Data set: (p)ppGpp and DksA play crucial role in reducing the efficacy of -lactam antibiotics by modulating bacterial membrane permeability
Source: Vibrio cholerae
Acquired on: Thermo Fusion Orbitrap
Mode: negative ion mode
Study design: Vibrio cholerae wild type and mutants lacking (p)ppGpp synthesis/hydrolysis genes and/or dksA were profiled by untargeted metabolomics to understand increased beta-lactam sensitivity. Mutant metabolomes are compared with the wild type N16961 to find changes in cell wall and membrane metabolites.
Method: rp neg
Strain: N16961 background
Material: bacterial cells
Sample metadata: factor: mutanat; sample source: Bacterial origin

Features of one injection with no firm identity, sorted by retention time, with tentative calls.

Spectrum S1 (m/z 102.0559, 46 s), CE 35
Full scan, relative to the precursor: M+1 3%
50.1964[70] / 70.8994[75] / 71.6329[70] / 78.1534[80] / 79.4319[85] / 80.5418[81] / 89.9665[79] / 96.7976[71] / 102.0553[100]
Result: Best ion formula, uncertain: C4H8NO2-. Possibly formed in the source. Some main peaks are unassigned, so the spectrum may be mixed.

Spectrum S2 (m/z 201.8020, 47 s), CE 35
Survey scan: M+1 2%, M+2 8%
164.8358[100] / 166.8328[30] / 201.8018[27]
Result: Reads as inorganic or metal-containing ion. A better scan would help confirm this. Estimated probability 0.78.

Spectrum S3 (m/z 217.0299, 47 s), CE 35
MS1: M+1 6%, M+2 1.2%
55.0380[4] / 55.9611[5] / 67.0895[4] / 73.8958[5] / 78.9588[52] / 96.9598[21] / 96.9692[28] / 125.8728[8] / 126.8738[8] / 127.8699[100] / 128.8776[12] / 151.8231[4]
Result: Reads as inorganic or metal-containing ion. Estimated probability 0.80.

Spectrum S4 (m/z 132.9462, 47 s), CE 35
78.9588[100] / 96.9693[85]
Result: Reads as inorganic or metal-containing ion. A better scan would help confirm this. Estimated probability 0.78.

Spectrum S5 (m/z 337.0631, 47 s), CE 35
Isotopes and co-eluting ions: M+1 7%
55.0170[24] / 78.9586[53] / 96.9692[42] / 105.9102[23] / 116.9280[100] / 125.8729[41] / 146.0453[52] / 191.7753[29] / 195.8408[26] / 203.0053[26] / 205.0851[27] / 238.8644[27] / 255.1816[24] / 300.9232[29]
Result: Reads as inorganic or metal-containing ion. Estimated probability 0.65.

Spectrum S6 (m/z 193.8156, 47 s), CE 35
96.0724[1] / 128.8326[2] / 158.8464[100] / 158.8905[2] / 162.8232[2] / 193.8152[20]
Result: Reads as inorganic or metal-containing ion. A better scan would help confirm this. Estimated probability 0.78.

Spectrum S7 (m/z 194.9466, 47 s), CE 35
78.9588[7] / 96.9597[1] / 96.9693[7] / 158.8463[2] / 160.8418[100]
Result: Reads as inorganic or metal-containing ion. Estimated probability 0.80.

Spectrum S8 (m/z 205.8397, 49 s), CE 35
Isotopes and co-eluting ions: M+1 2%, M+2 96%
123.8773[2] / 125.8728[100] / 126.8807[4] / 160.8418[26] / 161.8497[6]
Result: Reads as inorganic or metal-containing ion. Estimated probability 0.80.

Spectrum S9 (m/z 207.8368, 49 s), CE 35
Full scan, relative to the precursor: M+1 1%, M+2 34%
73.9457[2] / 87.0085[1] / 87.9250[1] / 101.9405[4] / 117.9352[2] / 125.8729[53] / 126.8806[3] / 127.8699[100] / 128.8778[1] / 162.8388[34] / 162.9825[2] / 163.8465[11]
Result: Reads as inorganic or metal-containing ion. Estimated probability 0.80.

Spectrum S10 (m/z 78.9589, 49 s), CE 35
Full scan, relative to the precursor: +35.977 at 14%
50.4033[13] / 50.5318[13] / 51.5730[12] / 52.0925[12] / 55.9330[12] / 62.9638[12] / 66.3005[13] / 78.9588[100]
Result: Best ion formula, uncertain: O3P-. Possibly formed in the source.

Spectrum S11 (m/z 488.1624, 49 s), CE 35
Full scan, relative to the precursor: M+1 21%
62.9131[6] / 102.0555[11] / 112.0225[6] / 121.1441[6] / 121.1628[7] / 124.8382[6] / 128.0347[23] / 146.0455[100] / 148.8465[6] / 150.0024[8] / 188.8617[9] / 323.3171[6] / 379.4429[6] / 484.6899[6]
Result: Unassigned.

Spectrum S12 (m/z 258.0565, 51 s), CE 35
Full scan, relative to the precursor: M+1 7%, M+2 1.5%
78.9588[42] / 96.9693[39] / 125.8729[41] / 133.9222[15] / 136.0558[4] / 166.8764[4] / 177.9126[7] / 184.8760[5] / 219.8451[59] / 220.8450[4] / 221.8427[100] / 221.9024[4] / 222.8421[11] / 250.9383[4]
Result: Reads as inorganic or metal-containing ion. Estimated probability 0.80.

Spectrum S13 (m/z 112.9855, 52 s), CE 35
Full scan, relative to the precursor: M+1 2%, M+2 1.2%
57.5177[2] / 68.9955[100] CF3- (CO2 lost) / 70.4654[2] / 78.1244[2]
Result: Tentatively Trifluoroacetic acid, O=C(O)C(F)(F)F (C2HF3O2, [M-H]-). A better scan would help confirm this. Estimated probability 0.64.
Candidates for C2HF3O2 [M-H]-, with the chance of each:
- 0.64 Trifluoroacetic acid, O=C(O)C(F)(F)F
- 0.06 2,2-difluoro-2-hydroxyacetyl fluoride, O=C(F)C(O)(F)F
- 0.03 3,3,4-trifluorodioxetane, FC1OOC1(F)F
- 0.27 other

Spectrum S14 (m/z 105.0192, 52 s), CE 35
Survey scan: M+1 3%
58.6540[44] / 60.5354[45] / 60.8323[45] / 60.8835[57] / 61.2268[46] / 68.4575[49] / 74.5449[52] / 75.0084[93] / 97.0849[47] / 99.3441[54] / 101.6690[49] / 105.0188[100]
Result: Ion formula C3H5O4-; adduct and structure open. A better scan would help confirm this. Some main peaks are unassigned, so the spectrum may be mixed.

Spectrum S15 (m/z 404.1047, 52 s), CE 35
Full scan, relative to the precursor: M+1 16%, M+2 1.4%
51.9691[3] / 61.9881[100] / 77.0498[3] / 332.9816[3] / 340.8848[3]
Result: Best ion formula, uncertain: C12H22NO14-. Estimated probability 0.59.
